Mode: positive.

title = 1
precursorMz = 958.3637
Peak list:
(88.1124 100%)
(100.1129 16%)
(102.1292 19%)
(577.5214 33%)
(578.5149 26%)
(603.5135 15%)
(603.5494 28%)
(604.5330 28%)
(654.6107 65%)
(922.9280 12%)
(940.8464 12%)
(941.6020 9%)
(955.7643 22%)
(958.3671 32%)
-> Low-mass fragments fit 100.1129 C6H14N+, 88.1124 C5H14N+. Formula: undetermined. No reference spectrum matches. Observed at 10.6 min.

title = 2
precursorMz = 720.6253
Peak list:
(303.2290 5%)
(321.2441 5%) <C20H33O3+>
(369.3498 19%) <C27H45+>
(381.3513 9%) <C28H45+>
(383.3662 100%) <C28H47+>
(579.5312 22%)
(703.6017 7%) <C48H79O3+>
(720.6218 48%) <C48H82NO3+ (precursor)>
-> Ion C48H82NO3+, likely [M+NH4]+ of C48H78O3; structure open. Likely class: Steroids and steroid derivatives. A better scan would help confirm this. Observed at 10.0 min.

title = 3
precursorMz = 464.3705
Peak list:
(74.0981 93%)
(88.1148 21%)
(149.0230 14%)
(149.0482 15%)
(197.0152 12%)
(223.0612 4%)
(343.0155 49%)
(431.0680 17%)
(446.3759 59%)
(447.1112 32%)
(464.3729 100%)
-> Composition C28H50NO4+; not identified further. A better scan would help confirm this. Much of the strong signal is not assigned to this ion. Observed at 11.2 min.

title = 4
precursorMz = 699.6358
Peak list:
(59.0633 10%)
(59.0855 1%) <C4H11+>
(257.2215 2%) <C14H29N2O2+>
(317.2099 2%) <C20H29O3+>
(338.3891 2%)
(368.3663 3%)
(369.3477 8%) <C22H45N2O2+>
(370.3605 10%) <C27H46+•>
(397.3808 7%)
(400.3649 1%)
(579.5209 9%)
(579.5394 2%) <C40H69NO+•>
(592.3776 1%)
(601.5165 12%)
(653.5887 5%) <C44H77O3+>
(657.1797 3%)
(664.6041 3%) <C45H78NO2+>
(682.6063 3%)
(699.6373 100%) <C45H83N2O3+ (precursor)>
-> Ion formula probably C45H83N2O3+. This ion alone may not settle the call. Observed at 9.8 min.

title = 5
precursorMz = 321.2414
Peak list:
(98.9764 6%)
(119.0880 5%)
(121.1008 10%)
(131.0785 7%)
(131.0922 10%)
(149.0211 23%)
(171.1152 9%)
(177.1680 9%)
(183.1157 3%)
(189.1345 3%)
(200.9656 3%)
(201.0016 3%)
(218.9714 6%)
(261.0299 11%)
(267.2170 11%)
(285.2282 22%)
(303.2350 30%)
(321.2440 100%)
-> Composition C20H33O3+; not identified further. Observed at 9.8 min.

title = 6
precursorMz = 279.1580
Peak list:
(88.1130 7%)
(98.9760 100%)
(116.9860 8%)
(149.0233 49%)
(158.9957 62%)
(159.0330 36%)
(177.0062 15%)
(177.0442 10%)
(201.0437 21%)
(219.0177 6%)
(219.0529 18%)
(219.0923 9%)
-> Likely calcium adduct ion: CaC10H27N2O4+. Observed at 9.7 min.

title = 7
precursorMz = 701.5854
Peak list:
(147.1161 4%) <C11H15+>
(161.1324 6%) <C12H17+>
(189.1639 4%) <C14H21+>
(243.2101 7%) <C18H27+>
(273.2552 4%)
(285.2187 4%)
(287.2738 6%) <C21H35+>
(301.2191 5%)
(303.2314 37%) <C20H31O2+>
(318.2027 6%)
(319.2255 25%) <C20H31O3+>
(333.2055 34%)
(369.3482 35%)
(383.3654 100%) <C28H47+>
(397.3820 7%) <C29H49+>
(399.3963 13%) <C29H51+>
-> Ion formula probably C48H77O3+. This ion alone may not settle the call. Observed at 9.6 min.

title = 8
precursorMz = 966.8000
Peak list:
(291.2120 5%) <C22H27+>
(309.2195 9%)
(577.5259 5%)
(603.5291 25%) <C37H72NaO4+>
(605.5451 93%) <C37H74NaO4+>
(621.4822 24%) <C39H66NaO4+>
(632.6304 5%)
(645.5322 4%)
(647.4999 27%)
(649.5120 9%) <C41H70NaO4+>
(665.5089 6%) <C41H70NaO5+>
(667.5266 29%) <C41H72NaO5+>
(669.4934 6%)
(931.7666 96%)
(949.7765 100%) <C59H106NaO7+>
-> Ion formula probably C59H109NNaO7+. This ion alone may not settle the call. Observed at 9.7 min.

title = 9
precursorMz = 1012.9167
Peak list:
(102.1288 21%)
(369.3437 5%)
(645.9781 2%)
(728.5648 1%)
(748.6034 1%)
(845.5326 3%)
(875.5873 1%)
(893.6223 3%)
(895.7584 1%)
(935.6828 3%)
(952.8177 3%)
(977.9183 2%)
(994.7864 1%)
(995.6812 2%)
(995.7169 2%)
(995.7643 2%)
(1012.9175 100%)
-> Ion formula probably C65H120NO6+. What was isolated is the M+2 isotope of that ion. Observed at 10.7 min.

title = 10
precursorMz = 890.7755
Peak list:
(577.5161 48%) <C37H69O4+>
(591.4949 36%) <C37H67O5+>
(617.5108 64%) <C39H69O5+>
(855.7331 6%)
(873.7498 30%) <C55H101O7+>
(890.7753 100%) <C55H104NO7+ (precursor)>
-> Ion formula probably C55H104NO7+. Observed at 9.8 min.

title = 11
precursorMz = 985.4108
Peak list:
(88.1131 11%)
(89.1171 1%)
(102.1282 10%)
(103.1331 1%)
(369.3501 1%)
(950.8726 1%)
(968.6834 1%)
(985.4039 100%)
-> Low-mass fragments fit 102.1282 C6H16N+, 88.1131 C5H14N+. Formula: undetermined. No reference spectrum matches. Observed at 10.5 min.

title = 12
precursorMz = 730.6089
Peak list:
(161.1336 4%) <C12H17+>
(243.2094 3%) <C18H27+>
(327.2331 3%) <C22H31O2+>
(367.3351 11%) <C27H43+>
(369.3497 66%) <C27H45+>
(385.3464 7%) <C27H45O+>
(695.5624 3%)
(713.5889 11%) <C49H77O3+>
(730.6078 100%) <C49H80NO3+ (precursor)>
-> Probably CE 22:6;O, C49H76O3, as [M+NH4]+. Observed at 9.7 min.

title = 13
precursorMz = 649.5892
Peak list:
(81.0709 1%) <C6H9+>
(93.0709 2%) <C7H9+>
(147.1187 1%)
(163.1475 1%) <C12H19+>
(179.1776 1%)
(189.1642 1%) <C14H21+>
(203.1781 1%) <C15H23+>
(215.1741 1%)
(217.1952 1%) <C16H25+>
(229.1956 1%) <C17H25+>
(243.2170 2%)
(247.2443 1%)
(263.2379 1%) <C18H31O+>
(273.2556 1%)
(279.2207 1%)
(293.2574 1%)
(319.2582 1%)
(333.2780 1%) <C22H37O2+>
(347.2963 1%) <C23H39O2+>
(355.3386 2%) <C26H43+>
(361.3102 10%) <C24H41O2+>
(369.3494 16%) <C27H45+>
(373.3091 7%) <C25H41O2+>
(387.3246 2%) <C26H43O2+>
(413.3387 1%) <C28H45O2+>
(441.3712 1%) <C30H49O2+>
(523.4495 2%) <C36H59O2+>
(649.5872 100%) <C45H77O2+ (precursor)>
-> A weak lead: CE 18:2, C45H76O2, [M+H]+. Observed at 10.8 min.

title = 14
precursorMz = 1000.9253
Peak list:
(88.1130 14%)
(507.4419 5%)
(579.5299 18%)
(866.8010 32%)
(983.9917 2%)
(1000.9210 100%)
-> Ion formula probably C64H122NO6+. A better scan would help confirm this. Observed at 10.9 min.

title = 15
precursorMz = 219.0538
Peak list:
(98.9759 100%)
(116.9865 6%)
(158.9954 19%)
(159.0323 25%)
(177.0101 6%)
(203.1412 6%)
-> Likely metal adduct ion. Observed at 9.7 min.

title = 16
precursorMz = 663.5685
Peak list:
(277.2161 11%) <C18H29O2+>
(295.2269 14%) <C18H31O3+>
(369.3525 100%) <C27H45+>
(495.2636 8%)
(607.3845 7%)
(663.5701 40%) <C45H75O3+ (precursor)>
-> Ion C45H75O3+, likely [M+H]+ of C45H74O3; structure open. Observed at 9.9 min.
Candidates for C45H74O3 [M+H]+, with the chance of each: CCCCCc1oc(CCCCCCC(=O)OC2CCC3(C)C(=CCC4C3CCC3(C)C(C(C)CCCC(C)C)CCC43)C2)c(C)c1C, p=14%; something else, p=86%

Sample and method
Source: Rattus norvegicus
Treatment: ad libitum feeding
Method: reversed phase LC-QTOF
Material: plasma
Genotype: low capacity runner
Time: 52 weeks of diet
Feeding state: Fast
Study: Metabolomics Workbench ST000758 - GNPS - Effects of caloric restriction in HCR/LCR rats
